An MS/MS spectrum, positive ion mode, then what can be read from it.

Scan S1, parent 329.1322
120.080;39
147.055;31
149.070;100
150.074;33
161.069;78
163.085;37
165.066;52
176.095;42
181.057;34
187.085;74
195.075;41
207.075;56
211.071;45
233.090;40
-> Tentative composition C14H21N2O7+. This scan alone may not settle the call. Eluted at 3.1 min.
Peak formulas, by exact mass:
  120.080 C8H10N+
  147.055 C8H7N2O+
  149.070 C8H9N2O+
  161.069 C9H9N2O+
  163.085 C9H11N2O+
  165.066 C8H9N2O2+
  187.085 C11H11N2O+
  195.075 C9H11N2O3+
  207.075 C10H11N2O3+
  211.071 C9H11N2O4+
  233.090 C12H13N2O3+

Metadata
The study covers: Homo sapiens, Bacteria
Instrument: Orbitrap Fusion
Preparation in this study: Fecal samples; TMT MS3 quantitative proteomics on Orbitrap Fusion; metabolomics by LC-MS/MS on Bruker Maxis qTOF.
Project: UC Severity Multiomics MSV000082094
Repository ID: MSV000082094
